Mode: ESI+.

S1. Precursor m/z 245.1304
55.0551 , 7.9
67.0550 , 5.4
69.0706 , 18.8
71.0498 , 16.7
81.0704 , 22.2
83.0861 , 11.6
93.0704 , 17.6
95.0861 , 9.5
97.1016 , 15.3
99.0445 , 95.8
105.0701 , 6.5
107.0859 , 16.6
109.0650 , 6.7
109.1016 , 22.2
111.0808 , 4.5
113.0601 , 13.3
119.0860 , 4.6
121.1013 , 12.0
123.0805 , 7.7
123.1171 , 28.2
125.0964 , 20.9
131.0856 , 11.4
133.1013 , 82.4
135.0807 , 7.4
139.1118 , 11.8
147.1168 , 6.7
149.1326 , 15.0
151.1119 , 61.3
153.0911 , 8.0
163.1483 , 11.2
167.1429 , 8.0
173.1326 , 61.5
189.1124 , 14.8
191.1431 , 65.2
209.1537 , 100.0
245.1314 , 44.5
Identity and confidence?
Best ion formula, uncertain: C14H22KO+. This ion alone may not settle the call. Estimated probability 0.68. It comes off at 569 s.
Peaks: m/z 245.1314 precursor; m/z 191.1431 C13H19O+ (CH3K lost); m/z 173.1326 C13H17+ (CH5KO lost); m/z 167.1429 C11H19O+ (C3H3K lost); m/z 163.1483 C12H19+ (C2H3KO lost); m/z 151.1119 C10H15O+ (C4H7K lost); m/z 149.1326 C11H17+ (C3H5KO lost); m/z 147.1168 C11H15+ (C3H7KO lost); m/z 139.1118 C9H15O+; m/z 135.0807 C9H11O+; m/z 133.1013 C10H13+; m/z 131.0856 C10H11+; m/z 125.0964 C8H13O+; m/z 123.1171 C9H15+; m/z 123.0805 C8H11O+; m/z 121.1013 C9H13+; m/z 119.0860 C9H11+; m/z 111.0808 C7H11O+; m/z 109.1016 C8H13+; m/z 109.0650 C7H9O+; m/z 107.0859 C8H11+; m/z 105.0701 C8H9+; m/z 97.1016 C7H13+; m/z 95.0861 C7H11+; m/z 93.0704 C7H9+; m/z 83.0861 C6H11+; m/z 81.0704 C6H9+; m/z 71.0498 C4H7O+; m/z 69.0706 C5H9+; m/z 67.0550 C5H7+; m/z 55.0551 C4H7+

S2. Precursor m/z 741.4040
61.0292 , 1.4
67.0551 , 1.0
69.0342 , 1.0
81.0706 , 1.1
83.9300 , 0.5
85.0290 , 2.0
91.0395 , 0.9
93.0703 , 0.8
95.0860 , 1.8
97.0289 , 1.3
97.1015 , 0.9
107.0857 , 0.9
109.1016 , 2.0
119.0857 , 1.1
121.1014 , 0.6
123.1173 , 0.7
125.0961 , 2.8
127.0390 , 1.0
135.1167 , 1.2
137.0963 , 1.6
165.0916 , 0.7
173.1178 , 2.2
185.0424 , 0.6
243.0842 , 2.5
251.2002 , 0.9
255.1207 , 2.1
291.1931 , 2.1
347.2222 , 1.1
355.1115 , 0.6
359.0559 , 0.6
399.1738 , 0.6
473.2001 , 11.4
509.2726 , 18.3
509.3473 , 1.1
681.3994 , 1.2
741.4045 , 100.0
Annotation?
Low-mass fragments fit 173.1178 C9H17O3+, 137.0963 C9H13O+, 135.1167 C10H15+, 127.0390 C6H7O3+, 125.0961 C8H13O+, 119.0857 C9H11+, 109.1016 C8H13+, 97.0289 C5H5O2+, 95.0860 C7H11+, 85.0290 C4H5O2+, 69.0342 C4H5O+. Tentative formulas, best first: C36H62NaO14+, score 0.23. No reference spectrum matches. It comes off at 585 s.

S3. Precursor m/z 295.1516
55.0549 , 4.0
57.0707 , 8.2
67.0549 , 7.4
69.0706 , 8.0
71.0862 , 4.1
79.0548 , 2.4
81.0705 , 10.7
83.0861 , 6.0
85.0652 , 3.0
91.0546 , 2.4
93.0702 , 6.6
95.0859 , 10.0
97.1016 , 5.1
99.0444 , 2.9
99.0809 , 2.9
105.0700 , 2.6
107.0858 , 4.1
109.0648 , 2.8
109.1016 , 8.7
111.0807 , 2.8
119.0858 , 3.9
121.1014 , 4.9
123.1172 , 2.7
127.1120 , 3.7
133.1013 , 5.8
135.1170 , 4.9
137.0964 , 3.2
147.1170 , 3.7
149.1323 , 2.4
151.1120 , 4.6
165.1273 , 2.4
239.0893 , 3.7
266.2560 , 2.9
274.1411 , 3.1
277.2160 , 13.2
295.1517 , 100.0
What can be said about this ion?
Best ion formula, uncertain: C14H24NaO5+. Estimated probability 0.52. It comes off at 587 s.
Peaks: m/z 295.1517 precursor; m/z 239.0893 C10H16NaO5+ (C4H8 lost); m/z 165.1273 C11H17O+; m/z 151.1120 C10H15O+; m/z 149.1323 C11H17+; m/z 147.1170 C11H15+; m/z 137.0964 C9H13O+; m/z 135.1170 C10H15+; m/z 133.1013 C10H13+; m/z 127.1120 C8H15O+; m/z 123.1172 C9H15+; m/z 121.1014 C9H13+; m/z 119.0858 C9H11+; m/z 111.0807 C7H11O+; m/z 109.1016 C8H13+; m/z 109.0648 C7H9O+; m/z 107.0858 C8H11+; m/z 105.0700 C8H9+; m/z 99.0809 C6H11O+; m/z 99.0444 C5H7O2+; m/z 97.1016 C7H13+; m/z 95.0859 C7H11+; m/z 93.0702 C7H9+; m/z 91.0546 C7H7+; m/z 85.0652 C5H9O+; m/z 83.0861 C6H11+; m/z 81.0705 C6H9+; m/z 79.0548 C6H7+; m/z 71.0862 C5H11+; m/z 69.0706 C5H9+; m/z 67.0549 C5H7+; m/z 57.0707 C4H9+; m/z 55.0549 C4H7+

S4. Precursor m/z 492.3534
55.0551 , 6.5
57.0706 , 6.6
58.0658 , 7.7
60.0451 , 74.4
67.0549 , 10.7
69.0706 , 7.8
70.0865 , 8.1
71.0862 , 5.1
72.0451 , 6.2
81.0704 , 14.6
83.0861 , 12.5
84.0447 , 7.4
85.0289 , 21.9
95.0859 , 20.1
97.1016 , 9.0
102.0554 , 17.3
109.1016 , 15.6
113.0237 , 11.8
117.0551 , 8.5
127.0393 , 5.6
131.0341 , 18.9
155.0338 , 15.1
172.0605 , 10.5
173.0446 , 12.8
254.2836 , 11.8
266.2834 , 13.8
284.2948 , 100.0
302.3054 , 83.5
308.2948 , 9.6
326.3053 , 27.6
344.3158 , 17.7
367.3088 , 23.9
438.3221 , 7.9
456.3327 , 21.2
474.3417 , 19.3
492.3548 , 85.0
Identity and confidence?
Ion C25H50NO8+, likely [M+H]+ of C25H49NO8; structure open. Estimated probability 0.84. It comes off at 588 s.
Peaks: m/z 492.3548 precursor; m/z 456.3327 C25H46NO6+ (2 H2O lost); m/z 438.3221 C25H44NO5+ (3 H2O lost); m/z 326.3053 C20H40NO2+; m/z 308.2948 C20H38NO+; m/z 302.3054 C18H40NO2+; m/z 284.2948 C18H38NO+; m/z 173.0446 C7H9O5+; m/z 172.0605 C7H10NO4+; m/z 155.0338 C7H7O4+; m/z 131.0341 C5H7O4+; m/z 127.0393 C6H7O3+; m/z 117.0551 C5H9O3+; m/z 113.0237 C5H5O3+; m/z 109.1016 C8H13+; m/z 102.0554 C4H8NO2+; m/z 97.1016 C7H13+; m/z 95.0859 C7H11+; m/z 85.0289 C4H5O2+; m/z 84.0447 C4H6NO+; m/z 83.0861 C6H11+; m/z 81.0704 C6H9+; m/z 72.0451 C3H6NO+; m/z 71.0862 C5H11+; m/z 69.0706 C5H9+; m/z 67.0549 C5H7+; m/z 60.0451 C2H6NO+; m/z 58.0658 C3H8N+; m/z 57.0706 C4H9+; m/z 55.0551 C4H7+

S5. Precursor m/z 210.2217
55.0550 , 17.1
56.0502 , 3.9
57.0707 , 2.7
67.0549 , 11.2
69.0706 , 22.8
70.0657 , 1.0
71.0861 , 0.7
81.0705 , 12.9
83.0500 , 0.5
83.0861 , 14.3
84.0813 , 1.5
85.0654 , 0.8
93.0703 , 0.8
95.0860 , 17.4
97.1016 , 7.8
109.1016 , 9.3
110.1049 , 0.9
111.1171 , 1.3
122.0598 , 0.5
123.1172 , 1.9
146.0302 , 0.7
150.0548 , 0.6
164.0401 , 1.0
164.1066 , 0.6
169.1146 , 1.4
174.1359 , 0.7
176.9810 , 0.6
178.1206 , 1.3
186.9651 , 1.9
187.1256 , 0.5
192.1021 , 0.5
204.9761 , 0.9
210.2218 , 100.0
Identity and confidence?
Ion C14H28N+, likely [M+H]+ of C14H27N; structure open. Estimated probability 0.79. It comes off at 597 s.
Peaks: m/z 210.2218 precursor; m/z 123.1172 C9H15+ (C5H13N lost); m/z 111.1171 C8H15+ (C6H13N lost); m/z 109.1016 C8H13+; m/z 97.1016 C7H13+; m/z 95.0860 C7H11+; m/z 84.0813 C5H10N+; m/z 83.0861 C6H11+; m/z 81.0705 C6H9+; m/z 70.0657 C4H8N+; m/z 69.0706 C5H9+; m/z 67.0549 C5H7+; m/z 57.0707 C4H9+; m/z 56.0502 C3H6N+; m/z 55.0550 C4H7+
Possible structures for C14H27N [M+H]+ (probability): C=CCCCCCCC=CCCCCN (in silico) 0.12; none of these 0.88

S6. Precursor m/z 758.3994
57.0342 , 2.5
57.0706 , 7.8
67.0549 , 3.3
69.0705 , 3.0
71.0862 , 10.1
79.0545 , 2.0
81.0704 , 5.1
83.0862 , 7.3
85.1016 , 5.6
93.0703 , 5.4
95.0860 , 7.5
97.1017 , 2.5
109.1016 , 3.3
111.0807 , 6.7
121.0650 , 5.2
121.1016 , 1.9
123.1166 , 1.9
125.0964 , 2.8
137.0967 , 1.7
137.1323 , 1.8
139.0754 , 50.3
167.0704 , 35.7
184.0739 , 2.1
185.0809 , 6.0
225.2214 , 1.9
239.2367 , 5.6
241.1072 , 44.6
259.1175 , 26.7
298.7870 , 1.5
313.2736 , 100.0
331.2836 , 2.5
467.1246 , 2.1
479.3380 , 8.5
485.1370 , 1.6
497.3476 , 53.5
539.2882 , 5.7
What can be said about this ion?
Low-mass fragments fit 121.0650 C8H9O+, 111.0807 C7H11O+, 95.0860 C7H11+, 93.0703 C7H9+, 85.1016 C6H13+, 83.0862 C6H11+, 81.0704 C6H9+. No confident formula. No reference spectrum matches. It comes off at 616 s.

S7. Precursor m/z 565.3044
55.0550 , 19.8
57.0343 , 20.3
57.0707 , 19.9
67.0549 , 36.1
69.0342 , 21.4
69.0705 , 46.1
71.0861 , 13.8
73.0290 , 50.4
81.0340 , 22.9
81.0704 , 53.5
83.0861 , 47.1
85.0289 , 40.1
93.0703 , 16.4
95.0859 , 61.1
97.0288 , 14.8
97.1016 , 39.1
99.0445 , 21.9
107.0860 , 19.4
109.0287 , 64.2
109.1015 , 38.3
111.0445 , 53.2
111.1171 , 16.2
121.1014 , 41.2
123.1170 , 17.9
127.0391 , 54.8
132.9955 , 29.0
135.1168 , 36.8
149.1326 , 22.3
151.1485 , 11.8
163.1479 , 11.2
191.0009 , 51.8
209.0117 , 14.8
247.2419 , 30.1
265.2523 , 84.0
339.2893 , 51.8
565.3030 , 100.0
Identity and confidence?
Ion formula C27H49O10S+; adduct and structure open. This ion alone may not settle the call. Estimated probability 0.90. It comes off at 625 s.
Peaks: m/z 565.3030 precursor; m/z 339.2893 C21H39O3+; m/z 247.2419 C18H31+; m/z 209.0117 C6H9O6S+; m/z 191.0009 C6H7O5S+; m/z 163.1479 C12H19+; m/z 151.1485 C11H19+; m/z 149.1326 C11H17+; m/z 135.1168 C10H15+; m/z 132.9955 C4H5O3S+; m/z 127.0391 C6H7O3+; m/z 123.1170 C9H15+; m/z 121.1014 C9H13+; m/z 111.1171 C8H15+; m/z 111.0445 C6H7O2+; m/z 109.1015 C8H13+; m/z 109.0287 C6H5O2+; m/z 107.0860 C8H11+; m/z 99.0445 C5H7O2+; m/z 97.1016 C7H13+; m/z 97.0288 C5H5O2+; m/z 95.0859 C7H11+; m/z 93.0703 C7H9+; m/z 85.0289 C4H5O2+; m/z 83.0861 C6H11+; m/z 81.0704 C6H9+; m/z 81.0340 C5H5O+; m/z 73.0290 C3H5O2+; m/z 71.0861 C5H11+; m/z 69.0705 C5H9+; m/z 69.0342 C4H5O+; m/z 67.0549 C5H7+; m/z 57.0707 C4H9+; m/z 57.0343 C3H5O+; m/z 55.0550 C4H7+

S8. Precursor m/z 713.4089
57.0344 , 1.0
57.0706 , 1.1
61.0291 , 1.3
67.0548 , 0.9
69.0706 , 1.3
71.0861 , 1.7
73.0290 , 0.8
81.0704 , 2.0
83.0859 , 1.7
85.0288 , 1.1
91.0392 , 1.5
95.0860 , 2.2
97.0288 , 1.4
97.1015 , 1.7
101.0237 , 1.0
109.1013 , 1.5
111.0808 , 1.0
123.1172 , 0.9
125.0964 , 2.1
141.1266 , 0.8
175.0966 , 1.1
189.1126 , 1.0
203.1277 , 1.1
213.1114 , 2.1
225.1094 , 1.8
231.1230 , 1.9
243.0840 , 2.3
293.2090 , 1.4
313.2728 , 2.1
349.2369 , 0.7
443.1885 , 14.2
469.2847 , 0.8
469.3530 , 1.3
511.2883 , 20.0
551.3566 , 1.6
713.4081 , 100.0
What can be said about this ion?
Ion C35H62NaO13+, likely [M+Na]+ of C35H62O13; structure open. Estimated probability 0.80. It comes off at 631 s.
Peaks: m/z 713.4081 precursor; m/z 551.3566 C29H52NaO8+; m/z 511.2883 C25H44NaO9+; m/z 469.3530 C27H49O6+; m/z 293.2090 C16H30NaO3+; m/z 243.0840 C9H16NaO6+; m/z 231.1230 C11H19O5+; m/z 225.1094 C10H18NaO4+; m/z 203.1277 C10H19O4+; m/z 189.1126 C9H17O4+; m/z 175.0966 C8H15O4+; m/z 125.0964 C8H13O+; m/z 123.1172 C9H15+; m/z 111.0808 C7H11O+; m/z 109.1013 C8H13+; m/z 101.0237 C4H5O3+; m/z 97.1015 C7H13+; m/z 97.0288 C5H5O2+; m/z 95.0860 C7H11+; m/z 91.0392 C3H7O3+; m/z 85.0288 C4H5O2+; m/z 83.0859 C6H11+; m/z 81.0704 C6H9+; m/z 71.0861 C5H11+; m/z 69.0706 C5H9+; m/z 67.0548 C5H7+; m/z 61.0291 C2H5O2+; m/z 57.0706 C4H9+; m/z 57.0344 C3H5O+

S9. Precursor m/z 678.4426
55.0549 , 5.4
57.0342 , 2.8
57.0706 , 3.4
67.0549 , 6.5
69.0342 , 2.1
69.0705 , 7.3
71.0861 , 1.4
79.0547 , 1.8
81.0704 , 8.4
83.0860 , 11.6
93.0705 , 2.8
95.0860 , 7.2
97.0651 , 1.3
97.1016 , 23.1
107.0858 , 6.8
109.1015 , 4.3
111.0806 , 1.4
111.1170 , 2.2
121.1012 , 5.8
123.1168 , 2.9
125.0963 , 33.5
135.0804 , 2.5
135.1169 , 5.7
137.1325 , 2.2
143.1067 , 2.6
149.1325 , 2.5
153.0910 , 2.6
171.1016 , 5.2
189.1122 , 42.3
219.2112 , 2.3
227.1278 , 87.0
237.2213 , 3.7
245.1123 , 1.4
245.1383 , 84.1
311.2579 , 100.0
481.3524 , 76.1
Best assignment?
Ion C34H64NO12+, likely [M+NH4]+ of C34H60O12; structure open. Estimated probability 0.96. It comes off at 638 s.
Peaks: m/z 481.3524 C28H49O6+; m/z 245.1383 C12H21O5+; m/z 227.1278 C12H19O4+; m/z 189.1122 C9H17O4+; m/z 171.1016 C9H15O3+; m/z 135.1169 C10H15+; m/z 125.0963 C8H13O+; m/z 121.1012 C9H13+; m/z 109.1015 C8H13+; m/z 107.0858 C8H11+; m/z 97.1016 C7H13+; m/z 95.0860 C7H11+; m/z 83.0860 C6H11+; m/z 81.0704 C6H9+; m/z 69.0705 C5H9+; m/z 67.0549 C5H7+; m/z 55.0549 C4H7+

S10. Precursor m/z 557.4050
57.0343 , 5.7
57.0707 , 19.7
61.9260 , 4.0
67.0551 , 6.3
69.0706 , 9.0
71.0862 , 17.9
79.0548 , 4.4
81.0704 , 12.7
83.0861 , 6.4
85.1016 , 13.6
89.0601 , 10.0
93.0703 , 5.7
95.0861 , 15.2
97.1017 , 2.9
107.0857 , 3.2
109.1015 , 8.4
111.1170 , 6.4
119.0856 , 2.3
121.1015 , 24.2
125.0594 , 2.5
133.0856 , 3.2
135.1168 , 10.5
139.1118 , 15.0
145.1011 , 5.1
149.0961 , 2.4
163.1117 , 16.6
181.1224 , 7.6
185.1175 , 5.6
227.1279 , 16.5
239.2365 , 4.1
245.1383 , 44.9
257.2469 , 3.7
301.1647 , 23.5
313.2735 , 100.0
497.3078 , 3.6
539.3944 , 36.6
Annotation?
Ion C31H57O8+, likely [M+H]+ of C31H56O8; structure open. Estimated probability 0.97. It comes off at 661 s.
Peaks: m/z 539.3944 C31H55O7+ (H2O lost); m/z 301.1647 C15H25O6+; m/z 245.1383 C12H21O5+; m/z 227.1279 C12H19O4+; m/z 185.1175 C10H17O3+; m/z 181.1224 C11H17O2+; m/z 163.1117 C11H15O+; m/z 145.1011 C11H13+; m/z 139.1118 C9H15O+; m/z 135.1168 C10H15+; m/z 121.1015 C9H13+; m/z 111.1170 C8H15+; m/z 109.1015 C8H13+; m/z 95.0861 C7H11+; m/z 93.0703 C7H9+; m/z 85.1016 C6H13+; m/z 83.0861 C6H11+; m/z 81.0704 C6H9+; m/z 79.0548 C6H7+; m/z 71.0862 C5H11+; m/z 69.0706 C5H9+; m/z 67.0551 C5H7+; m/z 57.0707 C4H9+; m/z 57.0343 C3H5O+

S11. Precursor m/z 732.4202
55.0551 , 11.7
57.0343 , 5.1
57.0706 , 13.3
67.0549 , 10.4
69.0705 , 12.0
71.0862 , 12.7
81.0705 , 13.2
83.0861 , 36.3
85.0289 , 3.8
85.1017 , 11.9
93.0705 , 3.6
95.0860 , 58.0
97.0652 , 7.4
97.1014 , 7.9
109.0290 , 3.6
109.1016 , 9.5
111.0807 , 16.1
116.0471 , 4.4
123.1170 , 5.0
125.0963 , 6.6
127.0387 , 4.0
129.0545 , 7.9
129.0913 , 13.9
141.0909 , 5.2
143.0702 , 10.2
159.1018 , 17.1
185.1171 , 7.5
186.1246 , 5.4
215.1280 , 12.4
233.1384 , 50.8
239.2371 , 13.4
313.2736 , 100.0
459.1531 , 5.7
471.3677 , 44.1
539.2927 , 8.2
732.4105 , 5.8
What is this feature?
Low-mass fragments fit 159.1018 C8H15O3+, 143.0702 C7H11O3+, 129.0913 C7H13O2+, 125.0963 C8H13O+, 123.1170 C9H15+, 111.0807 C7H11O+, 109.1016 C8H13+, 97.1014 C7H13+, 97.0652 C6H9O+, 95.0860 C7H11+, 85.1017 C6H13+, 83.0861 C6H11+, 81.0705 C6H9+, 71.0862 C5H11+, 69.0705 C5H9+, 67.0549 C5H7+. No confident formula. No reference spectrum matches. It comes off at 662 s.

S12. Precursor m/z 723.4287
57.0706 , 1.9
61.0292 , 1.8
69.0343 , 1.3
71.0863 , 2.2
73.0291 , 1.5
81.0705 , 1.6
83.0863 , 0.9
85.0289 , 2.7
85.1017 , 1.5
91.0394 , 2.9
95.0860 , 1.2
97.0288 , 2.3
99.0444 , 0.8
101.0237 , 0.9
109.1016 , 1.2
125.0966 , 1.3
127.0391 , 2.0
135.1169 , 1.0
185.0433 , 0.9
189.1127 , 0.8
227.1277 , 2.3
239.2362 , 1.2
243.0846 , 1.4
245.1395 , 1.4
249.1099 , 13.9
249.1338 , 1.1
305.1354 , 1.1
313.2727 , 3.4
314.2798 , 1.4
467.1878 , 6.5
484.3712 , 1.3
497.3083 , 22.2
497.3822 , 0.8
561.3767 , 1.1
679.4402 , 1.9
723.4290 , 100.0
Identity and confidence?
Ion C37H64NaO12+, likely [M+Na]+ of C37H64O12; structure open. It comes off at 683 s.

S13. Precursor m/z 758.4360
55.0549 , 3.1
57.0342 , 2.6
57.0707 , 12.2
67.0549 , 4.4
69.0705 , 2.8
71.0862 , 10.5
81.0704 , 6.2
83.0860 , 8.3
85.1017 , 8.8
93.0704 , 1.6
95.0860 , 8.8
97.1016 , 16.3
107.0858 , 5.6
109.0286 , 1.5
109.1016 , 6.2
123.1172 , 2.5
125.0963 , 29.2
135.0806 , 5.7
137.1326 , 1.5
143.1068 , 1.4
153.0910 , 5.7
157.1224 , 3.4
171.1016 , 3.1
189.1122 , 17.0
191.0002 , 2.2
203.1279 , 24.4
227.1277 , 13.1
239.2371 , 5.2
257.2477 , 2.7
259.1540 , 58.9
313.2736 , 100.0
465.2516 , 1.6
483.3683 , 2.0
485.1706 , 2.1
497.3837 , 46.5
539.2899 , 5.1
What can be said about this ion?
Ion C35H68NO14S+, likely [M+NH4]+ of C35H64O14S; structure open. Likely class: Glycerolipids. Estimated probability 0.93. It comes off at 711 s.
Peaks: m/z 539.2899 C25H47O10S+; m/z 259.1540 C13H23O5+; m/z 239.2371 C16H31O+; m/z 227.1277 C12H19O4+; m/z 203.1279 C10H19O4+; m/z 189.1122 C9H17O4+; m/z 153.0910 C9H13O2+; m/z 135.0806 C9H11O+; m/z 125.0963 C8H13O+; m/z 109.1016 C8H13+; m/z 107.0858 C8H11+; m/z 97.1016 C7H13+; m/z 95.0860 C7H11+; m/z 85.1017 C6H13+; m/z 83.0860 C6H11+; m/z 81.0704 C6H9+; m/z 71.0862 C5H11+; m/z 67.0549 C5H7+; m/z 57.0707 C4H9+

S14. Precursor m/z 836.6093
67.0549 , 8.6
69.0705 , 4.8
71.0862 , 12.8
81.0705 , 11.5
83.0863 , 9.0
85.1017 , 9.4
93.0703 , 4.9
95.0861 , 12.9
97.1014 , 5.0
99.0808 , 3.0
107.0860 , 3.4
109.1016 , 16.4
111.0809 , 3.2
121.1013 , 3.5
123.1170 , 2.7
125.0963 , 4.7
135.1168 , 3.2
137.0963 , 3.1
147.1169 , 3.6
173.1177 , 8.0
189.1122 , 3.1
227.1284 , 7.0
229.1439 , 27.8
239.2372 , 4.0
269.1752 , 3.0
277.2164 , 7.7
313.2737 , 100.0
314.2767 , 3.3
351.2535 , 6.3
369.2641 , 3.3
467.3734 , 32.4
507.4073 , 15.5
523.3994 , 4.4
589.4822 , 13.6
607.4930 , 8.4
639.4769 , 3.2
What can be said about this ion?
Ion C44H86NO13+, likely [M+NH4]+ of C44H82O13; structure open. Estimated probability 0.87. It comes off at 720 s.
Peaks: m/z 467.3734 C28H51O5+; m/z 351.2535 C21H35O4+; m/z 313.2737 C19H37O3+; m/z 277.2164 C18H29O2+; m/z 229.1439 C12H21O4+; m/z 227.1284 C12H19O4+; m/z 173.1177 C9H17O3+; m/z 125.0963 C8H13O+; m/z 109.1016 C8H13+; m/z 97.1014 C7H13+; m/z 95.0861 C7H11+; m/z 93.0703 C7H9+; m/z 85.1017 C6H13+; m/z 83.0863 C6H11+; m/z 81.0705 C6H9+; m/z 71.0862 C5H11+; m/z 69.0705 C5H9+; m/z 67.0549 C5H7+

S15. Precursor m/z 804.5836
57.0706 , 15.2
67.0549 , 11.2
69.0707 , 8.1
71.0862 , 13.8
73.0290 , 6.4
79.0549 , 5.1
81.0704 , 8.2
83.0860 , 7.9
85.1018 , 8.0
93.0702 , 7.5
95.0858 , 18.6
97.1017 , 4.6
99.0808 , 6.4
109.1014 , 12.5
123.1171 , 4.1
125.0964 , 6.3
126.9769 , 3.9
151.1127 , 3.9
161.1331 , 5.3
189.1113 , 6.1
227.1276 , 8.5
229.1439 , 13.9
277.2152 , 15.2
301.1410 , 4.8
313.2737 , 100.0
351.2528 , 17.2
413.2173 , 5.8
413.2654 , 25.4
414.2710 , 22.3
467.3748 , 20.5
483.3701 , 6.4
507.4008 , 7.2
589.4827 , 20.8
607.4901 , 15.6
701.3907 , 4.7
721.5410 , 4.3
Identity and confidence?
Low-mass fragments fit 161.1331 C12H17+, 125.0964 C8H13O+, 109.1014 C8H13+, 99.0808 C6H11O+, 95.0858 C7H11+, 93.0702 C7H9+, 85.1018 C6H13+, 83.0860 C6H11+, 81.0704 C6H9+, 79.0549 C6H7+, 73.0290 C3H5O2+, 71.0862 C5H11+, 67.0549 C5H7+. No confident formula. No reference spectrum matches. It comes off at 752 s.

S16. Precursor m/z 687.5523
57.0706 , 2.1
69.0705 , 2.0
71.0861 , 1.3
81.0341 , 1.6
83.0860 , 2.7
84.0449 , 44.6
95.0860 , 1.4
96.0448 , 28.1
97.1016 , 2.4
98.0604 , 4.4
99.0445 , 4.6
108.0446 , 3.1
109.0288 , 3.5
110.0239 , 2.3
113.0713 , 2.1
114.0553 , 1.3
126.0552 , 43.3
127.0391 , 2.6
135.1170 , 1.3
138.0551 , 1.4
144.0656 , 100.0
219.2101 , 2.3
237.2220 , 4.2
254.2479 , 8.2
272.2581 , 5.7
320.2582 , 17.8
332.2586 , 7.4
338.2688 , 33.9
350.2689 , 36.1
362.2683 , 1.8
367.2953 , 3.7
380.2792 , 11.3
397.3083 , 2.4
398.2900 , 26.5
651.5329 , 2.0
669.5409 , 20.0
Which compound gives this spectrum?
Ion C38H75N2O8+, likely [M+H]+ of C38H74N2O8; structure open. Estimated probability 0.82. It comes off at 767 s.
Peaks: m/z 398.2900 C22H40NO5+; m/z 350.2689 C21H36NO3+; m/z 332.2586 C21H34NO2+; m/z 254.2479 C16H32NO+; m/z 237.2220 C16H29O+; m/z 144.0656 C6H10NO3+; m/z 126.0552 C6H8NO2+; m/z 99.0445 C5H7O2+; m/z 98.0604 C5H8NO+; m/z 96.0448 C5H6NO+; m/z 84.0449 C4H6NO+
Possible structures for C38H74N2O8 [M+H]+ (probability): CC(C)CCCCCCCCCCC(O)CC(=O)NC1C(O)OC(CO)C(O)C1NC(=O)CC(O)CCCCCCCCCCC(C)C (in silico) 0.06; CCCCCCCCCCCCCC(O)CC(=O)NC1C(O)OC(CO)C(O)C1NC(=O)CC(O)CCCCCCCCCCCCC (in silico) 0.05; none of these 0.89

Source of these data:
Source given for the study: environmental samples
Sample metadata: material: algae extract; method: laboratory 7; extract: PPL solid-phase extraction
Title: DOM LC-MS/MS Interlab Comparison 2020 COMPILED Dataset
